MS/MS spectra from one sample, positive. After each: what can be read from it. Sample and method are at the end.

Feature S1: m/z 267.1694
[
72.0816, int 6 C4H10N+ (*CCCCN)
122.0368, int 3
137.0591, int 100 C8H9O2+ (*Cc1ccc(O)c(OC)c1)
138.0635, int 7
179.0704, int 12 C10H11O3+ (*C(=O)CCc1ccc(O)c(OC)c1)
250.1433, int 14 C14H20NO3+ loss of NH3
]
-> Likely COc1cc(CCC(=O)NCCCCN)ccc1O (C14H22N2O3, [M+H]+). Likely class: Phenols. A better scan would help confirm this. Estimated probability 0.72. Elutes at 1.7 min.
Possible structures for C14H22N2O3 [M+H]+ (probability): 0.72 COc1cc(CCC(=O)NCCCCN)ccc1O; 0.28 not listed

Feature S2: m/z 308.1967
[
84.0453, int 4 C4H6NO+
96.0488, int 3
103.0380, int 3
110.0598, int 3
120.0793, int 3
121.0267, int 11 C7H5O2+ loss of C9H21N3O
123.0454, int 4
128.1069, int 4 C7H14NO+ loss of C9H12N2O2
130.0872, int 4
136.0393, int 5 C7H6NO2+ loss of C9H20N2O
136.0994, int 3
137.1066, int 80 C8H13N2+ loss of C8H13NO3
138.1125, int 6
149.1075, int 3
150.1147, int 6
151.0381, int 3 C8H7O3+ loss of C8H19N3
153.0903, int 3 C9H13O2+ loss of C7H13N3O
162.0546, int 3
167.0348, int 3
168.0670, int 5
173.1299, int 3
178.0532, int 4
179.0341, int 4
205.1676, int 5 C13H21N2+ loss of C3H5NO3
210.9490, int 3
221.1643, int 37 C13H21N2O+ loss of C3H5NO2
222.1691, int 5
262.1913, int 6 C15H24N3O+ loss of CH2O2
263.1912, int 4
264.2071, int 66 C15H26N3O+ loss of CO2
265.2114, int 11
266.1855, int 27 C14H24N3O2+ loss of C2H2O
308.1968, int 100 C16H26N3O3+ (precursor)
]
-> C16H26N3O3+; most likely C16H25N3O3 as [M+H]+. No structure assigned. Likely class: Carboxylic acids and derivatives. A better scan would help confirm this. Estimated probability 0.76. Elutes at 1.9 min.

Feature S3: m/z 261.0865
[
86.0977, int 5
115.0522, int 3
123.0820, int 4
142.0654, int 17 C10H8N+ loss of C3H5NO4
143.0694, int 3
144.0783, int 3
145.0760, int 5 C9H9N2+ loss of C4H4O4
170.0594, int 100 C11H8NO+ loss of C2H5NO3
171.0618, int 13
188.0705, int 23 C11H10NO2+ loss of C2H3NO2
189.0736, int 6
]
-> Tentatively O=C(O)C1Cc2c([nH]c3ccccc23)C(C(=O)O)N1 (C13H12N2O4, [M+H]+). Estimated probability 0.59. Elutes at 2.0 min.
Possible structures for C13H12N2O4 [M+H]+ (probability): 0.59 O=C(O)C1Cc2c([nH]c3ccccc23)C(C(=O)O)N1; 0.41 not listed

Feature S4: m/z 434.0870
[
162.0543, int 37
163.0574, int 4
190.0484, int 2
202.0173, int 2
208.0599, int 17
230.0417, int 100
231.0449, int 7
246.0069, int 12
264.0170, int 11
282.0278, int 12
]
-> Formula candidates: C20H20NO8S+ 0.17. Elutes at 2.3 min.

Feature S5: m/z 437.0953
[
162.0542, int 20 C9H8NO2+
163.0575, int 2
208.0602, int 6 C10H10NO4+
230.0417, int 100
231.0453, int 12
246.0068, int 6
264.0172, int 6
282.0282, int 7
]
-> Tentative composition C20H18N2NaO8+. Estimated probability 0.87. Elutes at 2.3 min.

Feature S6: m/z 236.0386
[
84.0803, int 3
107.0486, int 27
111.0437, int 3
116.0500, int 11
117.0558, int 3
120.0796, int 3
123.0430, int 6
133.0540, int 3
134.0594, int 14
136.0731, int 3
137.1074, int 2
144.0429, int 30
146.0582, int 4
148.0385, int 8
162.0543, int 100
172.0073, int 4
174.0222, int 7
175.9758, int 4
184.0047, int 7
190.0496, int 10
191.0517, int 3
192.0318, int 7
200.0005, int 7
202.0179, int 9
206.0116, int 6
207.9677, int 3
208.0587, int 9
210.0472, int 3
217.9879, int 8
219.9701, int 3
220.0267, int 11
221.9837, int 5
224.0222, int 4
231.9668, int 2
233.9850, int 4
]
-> Formula candidates: C11H10NO3S+ 0.31. Elutes at 2.4 min.

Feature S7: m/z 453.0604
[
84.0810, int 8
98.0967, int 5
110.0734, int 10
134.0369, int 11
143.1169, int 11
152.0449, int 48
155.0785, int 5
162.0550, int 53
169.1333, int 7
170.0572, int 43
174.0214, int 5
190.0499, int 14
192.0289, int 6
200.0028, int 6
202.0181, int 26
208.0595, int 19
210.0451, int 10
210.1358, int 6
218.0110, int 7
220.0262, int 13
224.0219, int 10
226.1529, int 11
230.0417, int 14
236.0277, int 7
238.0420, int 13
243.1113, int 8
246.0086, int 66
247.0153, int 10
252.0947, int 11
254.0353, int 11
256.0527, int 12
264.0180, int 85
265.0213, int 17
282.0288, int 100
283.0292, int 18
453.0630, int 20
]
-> Fragments with one fitting formula: 98.0967 C6H12N+, 84.0810 C5H10N+. Elutes at 2.4 min.

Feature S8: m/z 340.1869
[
70.0677, int 3
84.0803, int 4
86.0962, int 5 C5H12N+
91.0520, int 3
94.0648, int 6 C6H8N+
95.0573, int 4
110.0703, int 7 C5H8N3+
112.0721, int 3
119.0594, int 8 C7H7N2+
120.0638, int 4
120.0795, int 6 C8H10N+
121.0759, int 23 C7H9N2+
130.0866, int 3
131.0475, int 3
137.0667, int 4
144.0800, int 4
145.0791, int 5
146.0957, int 4 C10H12N+ loss of C6H14N2O5
147.0546, int 100 C8H7N2O+ loss of C8H19NO4
147.0910, int 3
148.0585, int 11
155.1184, int 3
156.0784, int 3
163.0406, int 11
163.0852, int 6 C9H11N2O+ loss of C7H15NO4
164.0697, int 4 C9H10NO2+ loss of C7H16N2O3
165.0641, int 3
169.1328, int 3
178.0734, int 4
179.0741, int 3
181.0940, int 5
194.0838, int 3
210.0177, int 3
219.0756, int 4
278.1481, int 8 C14H20N3O3+ loss of C2H6O2
322.1765, int 15 C16H24N3O4+ loss of H2O
]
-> C16H26N3O5+; most likely C16H25N3O5 as [M+H]+. No structure assigned. A better scan would help confirm this. Estimated probability 0.81. Elutes at 2.5 min.

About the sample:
Sample origin: Mus musculus
Instrument: maXis
Preparation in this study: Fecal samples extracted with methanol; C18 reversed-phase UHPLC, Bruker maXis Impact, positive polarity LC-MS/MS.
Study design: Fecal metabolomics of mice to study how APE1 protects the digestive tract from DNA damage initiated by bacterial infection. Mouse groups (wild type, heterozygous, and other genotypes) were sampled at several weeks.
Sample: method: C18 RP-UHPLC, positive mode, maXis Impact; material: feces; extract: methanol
Study: SEED Mouse Fecal
Tags: mouse, fecal, SEED
Accession: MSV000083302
